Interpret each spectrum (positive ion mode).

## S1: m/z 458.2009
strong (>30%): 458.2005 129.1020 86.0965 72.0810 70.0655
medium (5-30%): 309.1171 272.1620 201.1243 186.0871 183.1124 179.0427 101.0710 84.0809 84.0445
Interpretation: Likely formula C20H29N5O6 ([M+Na]+, ion C20H29N5NaO6+). Another ion of the same compound would help confirm this. Estimated probability 0.80. Elutes at 1.0 min.
Peak assignments: m/z 70.0655 C4H8N+; m/z 72.0810 C4H10N+; m/z 84.0445 C4H6NO+; m/z 84.0809 C5H10N+; m/z 86.0965 C5H12N+; m/z 101.0710 C4H9N2O+; m/z 129.1020 C6H13N2O+; m/z 179.0427 C6H8N2NaO3+; m/z 183.1124 C9H15N2O2+; m/z 186.0871 C7H12N3O3+; m/z 272.1620 C15H23NNaO2+; m/z 309.1171 C11H18N4NaO5+; m/z 458.2005 precursor

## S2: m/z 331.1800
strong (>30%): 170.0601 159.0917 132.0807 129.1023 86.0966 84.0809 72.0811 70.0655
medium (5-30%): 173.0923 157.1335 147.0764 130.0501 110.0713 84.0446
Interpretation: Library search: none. Tentative formulas, best first: C14H27N4O3S+ (100% of fragment height). Low-mass fragments fit 173.0923 C7H13N2O3+, 159.0917 C10H11N2+, 157.1335 C8H17N2O+, 147.0764 C5H11N2O3+, 132.0807 C9H10N+, 130.0501 C5H8NO3+, 129.1023 C6H13N2O+, 110.0713 C5H8N3+, 86.0966 C5H12N+, 84.0809 C5H10N+, 84.0446 C4H6NO+, 72.0811 C4H10N+, 70.0655 C4H8N+. Possible markers: 159.0917 (tryptophan immonium), 110.0713 (histidine immonium), 86.0966 (leucine or isoleucine immonium). Elutes at 1.0 min.

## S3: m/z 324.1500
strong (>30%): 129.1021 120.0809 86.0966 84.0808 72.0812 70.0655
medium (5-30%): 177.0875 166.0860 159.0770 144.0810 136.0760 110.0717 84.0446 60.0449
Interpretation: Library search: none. No formula scored well. Low-mass fragments fit 159.0770 C6H11N2O3+, 144.0810 C10H10N+, 120.0809 C8H10N+, 86.0966 C5H12N+, 84.0808 C5H10N+, 84.0446 C4H6NO+, 72.0812 C4H10N+, 70.0655 C4H8N+, 60.0449 C2H6NO+. Possible markers: 120.0809 (phenylalanine immonium), 86.0966 (leucine or isoleucine immonium), 84.0808 (lysine or pipecolate immonium). Elutes at 1.0 min.

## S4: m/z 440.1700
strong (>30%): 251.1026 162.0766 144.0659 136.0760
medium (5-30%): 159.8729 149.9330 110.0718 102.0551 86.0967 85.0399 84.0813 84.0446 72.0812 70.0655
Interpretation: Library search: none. No formula scored well. Low-mass fragments fit 144.0659 C6H10NO3+, 136.0760 C8H10NO+, 102.0551 C4H8NO2+, 86.0967 C5H12N+, 85.0399 C3H5N2O+, 84.0813 C5H10N+, 84.0446 C4H6NO+, 72.0812 C4H10N+, 70.0655 C4H8N+. Possible markers: 136.0760 (tyrosine immonium), 86.0967 (leucine or isoleucine immonium). Elutes at 1.0 min.

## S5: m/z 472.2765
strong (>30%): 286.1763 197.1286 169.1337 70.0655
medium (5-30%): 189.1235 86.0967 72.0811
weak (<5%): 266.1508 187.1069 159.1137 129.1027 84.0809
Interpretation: Likely formula C21H37N5O7 ([M+H]+, ion C21H38N5O7+). Class: Polypeptides. Estimated probability 0.83. Elutes at 1.1 min.
Peak assignments: m/z 70.0655 C4H8N+; m/z 72.0811 C4H10N+; m/z 84.0809 C5H10N+; m/z 86.0967 C5H12N+; m/z 129.1027 C6H13N2O+; m/z 169.1337 C9H17N2O+; m/z 189.1235 C8H17N2O3+; m/z 197.1286 C10H17N2O2+; m/z 266.1508 C13H20N3O3+; m/z 286.1763 C13H24N3O4+

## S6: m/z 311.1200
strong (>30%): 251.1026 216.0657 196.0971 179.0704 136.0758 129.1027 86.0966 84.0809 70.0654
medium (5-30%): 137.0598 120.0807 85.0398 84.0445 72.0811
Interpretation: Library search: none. No formula scored well. Low-mass fragments fit 136.0758 C8H10NO+, 129.1027 C6H13N2O+, 120.0807 C8H10N+, 86.0966 C5H12N+, 85.0398 C3H5N2O+, 84.0809 C5H10N+, 84.0445 C4H6NO+, 72.0811 C4H10N+, 70.0654 C4H8N+. Possible markers: 136.0758 (tyrosine immonium), 120.0807 (phenylalanine immonium), 86.0966 (leucine or isoleucine immonium). Elutes at 1.1 min.

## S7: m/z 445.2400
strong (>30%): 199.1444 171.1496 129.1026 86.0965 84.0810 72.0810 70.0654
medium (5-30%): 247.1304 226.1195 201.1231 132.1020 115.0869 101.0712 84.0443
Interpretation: Ion formula probably C21H34N4NaO5+. Another ion of the same compound would help confirm this. Estimated probability 0.58. Elutes at 1.1 min.
Peak assignments: m/z 70.0654 C4H8N+; m/z 72.0810 C4H10N+; m/z 84.0443 C4H6NO+; m/z 84.0810 C5H10N+; m/z 86.0965 C5H12N+; m/z 101.0712 C4H9N2O+; m/z 115.0869 C5H11N2O+; m/z 129.1026 C6H13N2O+; m/z 132.1020 C6H14NO2+; m/z 171.1496 C9H19N2O+; m/z 199.1444 C10H19N2O2+; m/z 201.1231 C9H17N2O3+; m/z 247.1304 C13H20NaO3+

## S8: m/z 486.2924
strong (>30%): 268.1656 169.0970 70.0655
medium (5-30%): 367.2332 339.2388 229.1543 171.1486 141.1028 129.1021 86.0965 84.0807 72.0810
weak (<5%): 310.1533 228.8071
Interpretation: Ion formula probably C22H40N5O7+. Estimated probability 0.69. Elutes at 1.2 min.
Peak assignments: m/z 70.0655 C4H8N+; m/z 72.0810 C4H10N+; m/z 84.0807 C5H10N+; m/z 86.0965 C5H12N+; m/z 129.1021 C6H13N2O+; m/z 141.1028 C7H13N2O+; m/z 169.0970 C8H13N2O2+; m/z 171.1486 C9H19N2O+; m/z 229.1543 C11H21N2O3+; m/z 268.1656 C13H22N3O3+; m/z 367.2332 C18H31N4O4+

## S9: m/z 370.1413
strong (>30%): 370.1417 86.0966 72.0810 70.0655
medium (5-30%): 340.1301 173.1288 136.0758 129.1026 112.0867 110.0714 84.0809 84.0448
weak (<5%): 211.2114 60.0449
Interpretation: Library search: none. No formula scored well. Losses from the precursor: CH2O to 340.1301. Low-mass fragments fit 173.1288 C8H17N2O2+, 136.0758 C8H10NO+, 129.1026 C6H13N2O+, 112.0867 C5H10N3+, 110.0714 C5H8N3+, 86.0966 C5H12N+, 84.0809 C5H10N+, 84.0448 C4H6NO+, 72.0810 C4H10N+, 70.0655 C4H8N+, 60.0449 C2H6NO+. Possible markers: 136.0758 (tyrosine immonium), 110.0714 (histidine immonium), 86.0966 (leucine or isoleucine immonium). Elutes at 1.5 min.

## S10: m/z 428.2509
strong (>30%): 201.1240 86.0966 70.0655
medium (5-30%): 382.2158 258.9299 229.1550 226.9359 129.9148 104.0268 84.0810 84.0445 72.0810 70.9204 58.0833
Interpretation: Ion formula probably C19H34N5O6+. Another ion of the same compound would help confirm this. Estimated probability 0.80. Elutes at 1.5 min.
Peak assignments: m/z 70.0655 C4H8N+; m/z 72.0810 C4H10N+; m/z 84.0445 C4H6NO+; m/z 84.0810 C5H10N+; m/z 86.0966 C5H12N+; m/z 201.1240 C9H17N2O3+; m/z 229.1550 C11H21N2O3+

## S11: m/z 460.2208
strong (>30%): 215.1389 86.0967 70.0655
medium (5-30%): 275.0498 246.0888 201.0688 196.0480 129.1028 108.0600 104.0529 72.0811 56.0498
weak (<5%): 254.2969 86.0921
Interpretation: Likely formula C19H33N5O6S ([M+H]+, ion C19H34N5O6S+). Estimated probability 0.82. Elutes at 1.5 min.
Ranked candidates for C19H33N5O6S [M+H]+: CSCCC(N)C(=O)NC(CC(N)=O)C(=O)N1CCCC1C(=O)NC(C(=O)O)C(C)C (in silico): 0.14; other: 0.86
Peak assignments: m/z 56.0498 C3H6N+; m/z 70.0655 C4H8N+; m/z 72.0811 C4H10N+; m/z 86.0967 C5H12N+; m/z 104.0529 C4H10NS+; m/z 129.1028 C6H13N2O+; m/z 201.0688 C8H13N2O2S+; m/z 215.1389 C10H19N2O3+

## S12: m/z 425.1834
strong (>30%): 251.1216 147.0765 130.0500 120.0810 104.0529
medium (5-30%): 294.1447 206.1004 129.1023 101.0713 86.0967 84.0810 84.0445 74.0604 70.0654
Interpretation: Likely Met-Phe-Gln, CSCCC(N)C(=O)NC(Cc1ccccc1)C(=O)NC(CCC(N)=O)C(=O)O or a close isomer (C19H28N4O5S, [M+H]+). Class: Polypeptides. Estimated probability 0.73. Elutes at 1.6 min.
Ranked candidates for C19H28N4O5S [M+H]+: Met-Phe-Gln, CSCCC(N)C(=O)NC(Cc1ccccc1)C(=O)NC(CCC(N)=O)C(=O)O: 0.73; other: 0.27
Peak assignments: m/z 70.0654 C4H8N+; m/z 74.0604 C3H8NO+; m/z 84.0445 C4H6NO+; m/z 84.0810 C5H10N+; m/z 86.0967 C5H12N+; m/z 101.0713 C4H9N2O+; m/z 104.0529 C4H10NS+; m/z 120.0810 C8H10N+; m/z 129.1023 C6H13N2O+; m/z 130.0500 C5H8NO3+; m/z 147.0765 C5H11N2O3+; m/z 206.1004 C12H16NS+; m/z 251.1216 C13H19N2OS+; m/z 294.1447 C14H20N3O4+

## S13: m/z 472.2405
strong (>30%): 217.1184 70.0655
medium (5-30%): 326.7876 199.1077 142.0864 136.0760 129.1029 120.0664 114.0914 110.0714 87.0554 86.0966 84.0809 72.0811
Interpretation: Likely formula C20H33N5O8 ([M+H]+, ion C20H34N5O8+). Estimated probability 0.74. Elutes at 1.8 min.
Ranked candidates for C20H33N5O8 [M+H]+: CC(=O)NC(C(=O)NC(CC(N)=O)C(=O)N1CCCC1C(=O)NC(C(=O)O)C(C)O)C(C)C (in silico): 0.13; other: 0.87
Peak assignments: m/z 70.0655 C4H8N+; m/z 72.0811 C4H10N+; m/z 84.0809 C5H10N+; m/z 86.0966 C5H12N+; m/z 87.0554 C3H7N2O+; m/z 110.0714 C5H8N3+; m/z 114.0914 C6H12NO+; m/z 120.0664 C4H10NO3+; m/z 129.1029 C6H13N2O+; m/z 136.0760 C8H10NO+; m/z 142.0864 C7H12NO2+; m/z 199.1077 C9H15N2O3+; m/z 217.1184 C9H17N2O4+

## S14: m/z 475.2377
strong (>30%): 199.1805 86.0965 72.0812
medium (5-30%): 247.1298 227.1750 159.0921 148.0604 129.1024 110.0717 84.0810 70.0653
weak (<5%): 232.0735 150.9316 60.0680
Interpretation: Ion formula probably C20H35N4O9+. Class: Polypeptides. Estimated probability 0.72. Elutes at 1.8 min.
Peak assignments: m/z 70.0653 C4H8N+; m/z 72.0812 C4H10N+; m/z 84.0810 C5H10N+; m/z 86.0965 C5H12N+; m/z 110.0717 C5H8N3+; m/z 129.1024 C6H13N2O+; m/z 148.0604 C5H10NO4+; m/z 159.0921 C10H11N2+; m/z 199.1805 C11H23N2O+; m/z 227.1750 C12H23N2O2+; m/z 247.1298 C10H19N2O5+

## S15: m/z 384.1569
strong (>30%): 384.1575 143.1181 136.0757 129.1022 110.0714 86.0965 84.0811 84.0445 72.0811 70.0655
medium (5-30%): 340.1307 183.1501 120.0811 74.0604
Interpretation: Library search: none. Tentative formulas, best first: C20H22N3O5+ (95% of fragment height). Low-mass fragments fit 143.1181 C7H15N2O+, 136.0757 C8H10NO+, 129.1022 C6H13N2O+, 120.0811 C8H10N+, 110.0714 C5H8N3+, 86.0965 C5H12N+, 84.0811 C5H10N+, 84.0445 C4H6NO+, 74.0604 C3H8NO+, 72.0811 C4H10N+, 70.0655 C4H8N+. Possible markers: 136.0757 (tyrosine immonium), 120.0811 (phenylalanine immonium), 110.0714 (histidine immonium). Elutes at 1.9 min.

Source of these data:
Organism or sample type: Mus musculus
Mass spectrometer: Q Exactive
Study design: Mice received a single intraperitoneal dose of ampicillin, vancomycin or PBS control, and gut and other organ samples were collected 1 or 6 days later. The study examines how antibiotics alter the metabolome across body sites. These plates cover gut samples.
Extract: methanol-water (1:1)
Method: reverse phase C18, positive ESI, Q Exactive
Material: stomach
Data set: ABX 3D Mouse Plates 1-16
